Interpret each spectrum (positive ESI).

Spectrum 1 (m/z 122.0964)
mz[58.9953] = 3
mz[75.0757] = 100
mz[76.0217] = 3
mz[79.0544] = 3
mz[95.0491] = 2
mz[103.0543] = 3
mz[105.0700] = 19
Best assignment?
Ion formula probably C8H12N+. A better scan would help confirm this. Some main peaks are unassigned, so the spectrum may be mixed. The spectrum may be mixed. Observed at 624 s. Energy setting: 53.

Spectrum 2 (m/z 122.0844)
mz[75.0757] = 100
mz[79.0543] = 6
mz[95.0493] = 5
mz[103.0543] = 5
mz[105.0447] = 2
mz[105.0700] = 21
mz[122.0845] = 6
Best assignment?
Fragments with one fitting formula: 79.0543 C6H7+. No confident formula. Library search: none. Observed at 629 s. Energy setting: 53.

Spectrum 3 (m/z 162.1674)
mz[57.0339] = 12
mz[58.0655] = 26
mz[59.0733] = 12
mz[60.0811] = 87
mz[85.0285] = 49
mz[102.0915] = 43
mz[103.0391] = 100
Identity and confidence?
No confident formula. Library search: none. The spectrum may be mixed. Observed at 629 s. Energy setting: 53.

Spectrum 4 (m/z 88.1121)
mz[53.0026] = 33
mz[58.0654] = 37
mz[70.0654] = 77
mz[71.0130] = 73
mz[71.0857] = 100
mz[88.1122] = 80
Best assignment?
Ion C5H14N+, likely [M+H]+ of C5H13N; structure open. Observed at 636 s. Energy setting: 53.

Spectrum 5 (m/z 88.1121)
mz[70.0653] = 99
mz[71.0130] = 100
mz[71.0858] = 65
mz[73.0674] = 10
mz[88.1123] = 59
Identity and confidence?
Ion formula C5H14N+; adduct and structure open. Observed at 687 s. Energy setting: 53.

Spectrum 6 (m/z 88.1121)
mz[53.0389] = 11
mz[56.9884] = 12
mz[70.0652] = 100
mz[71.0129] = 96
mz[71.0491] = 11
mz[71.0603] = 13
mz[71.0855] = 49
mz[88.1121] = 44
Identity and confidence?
Ion formula C5H14N+; adduct and structure open. Observed at 716 s. Energy setting: 53.

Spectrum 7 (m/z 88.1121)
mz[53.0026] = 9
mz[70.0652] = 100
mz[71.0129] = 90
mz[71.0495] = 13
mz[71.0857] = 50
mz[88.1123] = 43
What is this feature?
Ion formula C5H14N+; adduct and structure open. Observed at 738 s. Energy setting: 53.

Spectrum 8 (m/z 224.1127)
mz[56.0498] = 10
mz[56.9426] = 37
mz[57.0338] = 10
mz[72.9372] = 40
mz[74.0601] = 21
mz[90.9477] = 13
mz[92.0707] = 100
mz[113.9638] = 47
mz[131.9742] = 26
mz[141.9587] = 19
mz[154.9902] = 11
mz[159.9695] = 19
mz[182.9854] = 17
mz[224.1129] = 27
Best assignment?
Ion formula probably C8H18NO6+. The call may need more than this one scan. Some main peaks are unassigned, so the spectrum may be mixed. Observed at 742 s. Energy setting: 53.

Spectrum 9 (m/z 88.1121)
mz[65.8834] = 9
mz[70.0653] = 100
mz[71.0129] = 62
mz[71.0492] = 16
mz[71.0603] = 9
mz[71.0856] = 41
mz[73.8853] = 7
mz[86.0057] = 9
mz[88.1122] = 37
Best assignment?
Ion formula C5H14N+; adduct and structure open. Observed at 783 s. Energy setting: 53.

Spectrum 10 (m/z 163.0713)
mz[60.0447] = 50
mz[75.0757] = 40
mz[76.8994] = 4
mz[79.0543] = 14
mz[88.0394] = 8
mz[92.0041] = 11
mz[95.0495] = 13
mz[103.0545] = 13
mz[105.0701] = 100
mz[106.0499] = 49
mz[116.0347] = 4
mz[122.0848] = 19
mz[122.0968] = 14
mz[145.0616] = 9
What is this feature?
Ion formula C5H11N2O4+; adduct and structure open. Some main peaks are unassigned, so the spectrum may be mixed. Observed at 819 s. Energy setting: 53.

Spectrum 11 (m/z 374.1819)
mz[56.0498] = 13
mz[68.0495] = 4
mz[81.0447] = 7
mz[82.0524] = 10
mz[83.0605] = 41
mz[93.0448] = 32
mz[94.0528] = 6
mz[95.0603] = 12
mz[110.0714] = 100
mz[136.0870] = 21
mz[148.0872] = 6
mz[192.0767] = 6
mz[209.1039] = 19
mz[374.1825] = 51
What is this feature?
Tentatively CC(N)C(=O)NC(Cc1cnc[nH]1)C(=O)NC(Cc1ccccc1)C(=O)O or a related isomer (C18H23N5O4, [M+H]+). (p = 0.54). Observed at 831 s. Energy setting: 53.
Annotated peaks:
- 374.1825 = C18H24N5O4+ precursor
- 209.1039 = C9H13N4O2+ (C9H11NO2 lost)
- 192.0767 = C9H10N3O2+ (C9H14N2O2 lost)
- 148.0872 = C8H10N3+
- 136.0870 = C7H10N3+
- 110.0714 = C5H8N3+
- 95.0603 = C5H7N2+
- 93.0448 = C5H5N2+
- 83.0605 = C4H7N2+
- 81.0447 = C4H5N2+
- 56.0498 = C3H6N+
Chance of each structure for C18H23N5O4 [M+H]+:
- CC(N)C(=O)NC(Cc1cnc[nH]1)C(=O)NC(Cc1ccccc1)C(=O)O, p=54%
- something else, p=46%

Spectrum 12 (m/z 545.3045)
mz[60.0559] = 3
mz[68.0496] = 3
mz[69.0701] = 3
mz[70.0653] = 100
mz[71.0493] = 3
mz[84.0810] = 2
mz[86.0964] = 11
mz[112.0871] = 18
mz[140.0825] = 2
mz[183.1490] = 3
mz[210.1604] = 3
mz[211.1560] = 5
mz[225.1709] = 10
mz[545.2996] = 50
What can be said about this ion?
Fragments with one fitting formula: 112.0871 C5H10N3+, 86.0964 C5H12N+, 70.0653 C4H8N+. Ranked ion formulas (unconfirmed): C22H51N4O5P2S+ (94% of fragment height). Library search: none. Observed at 854 s. Energy setting: 53.

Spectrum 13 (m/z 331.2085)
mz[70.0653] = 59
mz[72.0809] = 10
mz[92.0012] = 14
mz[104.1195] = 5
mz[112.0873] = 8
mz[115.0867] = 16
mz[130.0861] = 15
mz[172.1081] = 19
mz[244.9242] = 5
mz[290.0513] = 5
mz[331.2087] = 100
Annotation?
Ranked ion formulas (unconfirmed): C13H27N6O4+ (71% of fragment height). If C13H27N6O4+: fragment formulas: 172.1081 C7H14N3O2+, 130.0861 C6H12NO2+, 115.0867 C5H11N2O+, 112.0873 C5H10N3+, 72.0809 C4H10N+, 70.0653 C4H8N+. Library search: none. Observed at 970 s. Energy setting: 53.

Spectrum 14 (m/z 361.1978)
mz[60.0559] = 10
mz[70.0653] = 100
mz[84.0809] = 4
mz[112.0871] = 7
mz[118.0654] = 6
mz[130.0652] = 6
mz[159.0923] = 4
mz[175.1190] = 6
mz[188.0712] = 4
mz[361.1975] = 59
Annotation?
Ion formula probably C17H25N6O3+. (p = 0.57). Observed at 999 s. Energy setting: 53.
Annotated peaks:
- 361.1975 = C17H25N6O3+ precursor
- 188.0712 = C11H10NO2+ (C6H15N5O lost)
- 175.1190 = C6H15N4O2+ (C11H10N2O lost)
- 159.0923 = C10H11N2+
- 130.0652 = C9H8N+
- 118.0654 = C8H8N+
- 112.0871 = C5H10N3+
- 84.0809 = C5H10N+
- 70.0653 = C4H8N+

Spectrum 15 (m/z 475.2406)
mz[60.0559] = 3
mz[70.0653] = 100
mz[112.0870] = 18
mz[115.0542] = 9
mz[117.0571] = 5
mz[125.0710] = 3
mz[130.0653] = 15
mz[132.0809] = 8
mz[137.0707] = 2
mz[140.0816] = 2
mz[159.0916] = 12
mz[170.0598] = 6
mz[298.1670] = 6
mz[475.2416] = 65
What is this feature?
Tentatively NC(=O)CC(NC(=O)C(Cc1c[nH]c2ccccc12)NC(=O)C(N)CCCN=C(N)N)C(=O)O or a related isomer (C21H30N8O5, [M+H]+). Class: Polypeptides. (p = 0.52). Observed at 1031 s. Energy setting: 53.
Annotated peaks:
- 475.2416 = C21H31N8O5+ precursor
- 298.1670 = C16H20N5O+ (C5H11N3O4 lost)
- 170.0598 = C11H8NO+
- 159.0916 = C10H11N2+
- 132.0809 = C9H10N+
- 130.0653 = C9H8N+
- 115.0542 = C9H7+
- 112.0870 = C5H10N3+
- 70.0653 = C4H8N+
Chance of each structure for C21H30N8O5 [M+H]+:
- NC(=O)CC(NC(=O)C(Cc1c[nH]c2ccccc12)NC(=O)C(N)CCCN=C(N)N)C(=O)O, p=40%
- something else, p=60%

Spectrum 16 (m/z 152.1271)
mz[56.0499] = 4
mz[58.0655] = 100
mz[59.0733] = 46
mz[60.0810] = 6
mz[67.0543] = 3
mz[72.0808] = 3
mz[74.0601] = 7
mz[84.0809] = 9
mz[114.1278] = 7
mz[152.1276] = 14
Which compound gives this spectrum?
Fragments with one fitting formula: 114.1278 C7H16N+, 60.0810 C3H10N+. No confident formula. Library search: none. The spectrum may be mixed. Observed at 1082 s. Energy setting: 53.

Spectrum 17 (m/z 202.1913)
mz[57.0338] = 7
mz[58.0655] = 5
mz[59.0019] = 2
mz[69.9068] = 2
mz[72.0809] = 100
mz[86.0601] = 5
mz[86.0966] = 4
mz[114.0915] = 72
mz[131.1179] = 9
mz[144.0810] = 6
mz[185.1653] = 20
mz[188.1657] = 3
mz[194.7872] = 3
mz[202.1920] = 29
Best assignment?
Likely N-[4-(4-aminobutylamino)butyl]acetamide, CC(=O)NCCCCNCCCCN (C10H23N3O, [M+H]+). Class: Carboximidic acids and derivatives. (p = 0.71). Observed at 1092 s. Energy setting: 53.
Annotated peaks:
- 202.1920 = C10H24N3O+ precursor
- 185.1653 = C10H21N2O+ (NH3 lost)
- 131.1179 = C6H15N2O+ (C4H9N lost)
- 114.0915 = C6H12NO+ (C4H12N2 lost)
- 86.0966 = C5H12N+ (C5H12N2O lost)
- 86.0601 = C4H8NO+ (C6H16N2 lost)
- 72.0809 = C4H10N+ (C6H14N2O lost)
- 58.0655 = C3H8N+ (C7H16N2O lost)
- 57.0338 = C3H5O+ (C7H19N3 lost)
Chance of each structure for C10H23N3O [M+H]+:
- N-[4-(4-aminobutylamino)butyl]acetamide, CC(=O)NCCCCNCCCCN, p=71%
- something else, p=29%

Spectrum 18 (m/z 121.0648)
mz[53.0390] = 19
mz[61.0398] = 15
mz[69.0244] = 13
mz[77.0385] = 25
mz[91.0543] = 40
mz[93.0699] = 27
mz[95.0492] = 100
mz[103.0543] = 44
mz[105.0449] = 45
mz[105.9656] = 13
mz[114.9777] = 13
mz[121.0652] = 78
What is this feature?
Precursor loses H2O to 103.0543, CO to 93.0699, CH2O to 91.0543. Fragments with one fitting formula: 105.0449 C6H5N2+, 103.0543 C8H7+, 95.0492 C6H7O+, 93.0699 C7H9+, 91.0543 C7H7+, 77.0385 C6H5+, 53.0390 C4H5+. No confident formula. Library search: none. Observed at 1146 s. Energy setting: 53.

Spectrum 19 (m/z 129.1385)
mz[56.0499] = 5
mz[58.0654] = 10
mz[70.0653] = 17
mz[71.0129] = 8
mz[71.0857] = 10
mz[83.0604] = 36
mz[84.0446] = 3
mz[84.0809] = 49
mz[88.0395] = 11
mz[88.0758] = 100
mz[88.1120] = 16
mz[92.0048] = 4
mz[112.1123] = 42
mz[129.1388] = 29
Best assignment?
Ion C7H17N2+, likely [M+H]+ of C7H16N2; structure open. Observed at 1233 s. Energy setting: 53.

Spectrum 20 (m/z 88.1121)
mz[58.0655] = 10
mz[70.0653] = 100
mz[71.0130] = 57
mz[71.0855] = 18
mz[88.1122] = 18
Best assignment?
Ion formula C5H14N+; adduct and structure open. The spectrum may be mixed. Observed at 1351 s. Energy setting: 53.

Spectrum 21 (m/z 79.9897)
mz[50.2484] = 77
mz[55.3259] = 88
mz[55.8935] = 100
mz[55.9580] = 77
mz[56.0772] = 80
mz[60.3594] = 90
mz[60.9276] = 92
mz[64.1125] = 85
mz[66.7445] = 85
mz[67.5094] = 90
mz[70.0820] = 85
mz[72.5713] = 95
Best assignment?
Likely inorganic or metal-containing ion. (p = 0.65). Observed at 1435 s. Energy setting: 53.

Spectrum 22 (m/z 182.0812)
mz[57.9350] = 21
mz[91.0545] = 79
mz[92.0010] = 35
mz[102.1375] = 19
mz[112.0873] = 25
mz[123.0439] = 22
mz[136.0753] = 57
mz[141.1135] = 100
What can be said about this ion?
Ion formula probably C9H12NO3+. The call may need more than this one scan. Observed at 1510 s. Energy setting: 53.

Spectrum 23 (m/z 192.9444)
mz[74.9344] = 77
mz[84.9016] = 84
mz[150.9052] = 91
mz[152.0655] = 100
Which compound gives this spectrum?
Likely inorganic or metal-containing ion. (p = 0.65). Observed at 1519 s. Energy setting: 53.

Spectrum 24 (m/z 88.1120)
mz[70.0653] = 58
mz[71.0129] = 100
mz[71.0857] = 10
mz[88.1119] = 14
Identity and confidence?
Ion formula C5H14N+; adduct and structure open. The spectrum may be mixed. Observed at 1577 s. Energy setting: 53.

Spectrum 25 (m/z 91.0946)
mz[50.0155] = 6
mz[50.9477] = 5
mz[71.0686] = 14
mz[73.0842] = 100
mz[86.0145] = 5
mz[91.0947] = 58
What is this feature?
Ion formula C4H12NO+; adduct and structure open. The selected precursor is its M+1 isotope peak. The spectrum may be mixed. Observed at 1622 s. Energy setting: 53.

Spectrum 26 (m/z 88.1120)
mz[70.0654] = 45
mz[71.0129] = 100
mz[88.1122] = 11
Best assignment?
Ion formula probably C5H14N+. The spectrum may be mixed. Observed at 1642 s. Energy setting: 53.

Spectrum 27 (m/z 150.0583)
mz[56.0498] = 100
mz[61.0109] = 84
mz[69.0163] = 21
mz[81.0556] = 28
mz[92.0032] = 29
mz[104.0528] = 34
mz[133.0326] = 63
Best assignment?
Precursor loses NH3 to 133.0326, CH2O2 to 104.0528. Fragments with one fitting formula: 56.0498 C3H6N+. No confident formula. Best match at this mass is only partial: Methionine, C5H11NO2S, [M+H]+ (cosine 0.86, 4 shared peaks). Observed at 1801 s. Energy setting: 53.

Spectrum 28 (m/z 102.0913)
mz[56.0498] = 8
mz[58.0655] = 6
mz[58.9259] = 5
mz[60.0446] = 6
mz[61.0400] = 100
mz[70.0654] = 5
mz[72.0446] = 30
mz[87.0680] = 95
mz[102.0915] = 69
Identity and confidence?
Ion formula C5H12NO+; adduct and structure open. (p = 0.96). Observed at 1862 s. Energy setting: 53.
Annotated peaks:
- 102.0915 = C5H12NO+ precursor
- 72.0446 = C3H6NO+ (C2H6 lost)
- 70.0654 = C4H8N+ (CH4O lost)
- 60.0446 = C2H6NO+ (C3H6 lost)
- 58.0655 = C3H8N+ (C2H4O lost)
- 56.0498 = C3H6N+ (C2H6O lost)

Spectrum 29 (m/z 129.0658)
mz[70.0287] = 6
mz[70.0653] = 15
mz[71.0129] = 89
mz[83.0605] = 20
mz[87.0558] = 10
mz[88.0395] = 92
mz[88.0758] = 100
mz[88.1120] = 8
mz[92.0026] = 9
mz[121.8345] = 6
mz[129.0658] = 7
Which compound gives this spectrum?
Ion formula C5H9N2O2+; adduct and structure open. Class: Carboxylic acids and derivatives. (p = 1.00). Observed at 1889 s. Energy setting: 53.
Annotated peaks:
- 129.0658 = C5H9N2O2+ precursor
- 88.0395 = C3H6NO2+ (C2H3N lost)
- 87.0558 = C3H7N2O+ (C2H2O lost)
- 83.0605 = C4H7N2+ (CH2O2 lost)
- 71.0129 = C3H3O2+ (C2H6N2 lost)
- 70.0653 = C4H8N+ (CHNO2 lost)
- 70.0287 = C3H4NO+ (C2H5NO lost)

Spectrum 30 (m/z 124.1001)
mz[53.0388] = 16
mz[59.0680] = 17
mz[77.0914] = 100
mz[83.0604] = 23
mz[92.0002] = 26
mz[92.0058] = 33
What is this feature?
Fragments with one fitting formula: 83.0604 C4H7N2+, 53.0388 C4H5+. No confident formula. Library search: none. The spectrum may be mixed. Observed at 1973 s. Energy setting: 53.

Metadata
Organism: Mus musculus
Mass spectrometer: Thermo Q Exactive Orbitrap
Treatment: intracerebroventricular leptin
Material: duodenum intestinal content
Time: 4 h after injection
Dose: 3 µg per mouse
Sample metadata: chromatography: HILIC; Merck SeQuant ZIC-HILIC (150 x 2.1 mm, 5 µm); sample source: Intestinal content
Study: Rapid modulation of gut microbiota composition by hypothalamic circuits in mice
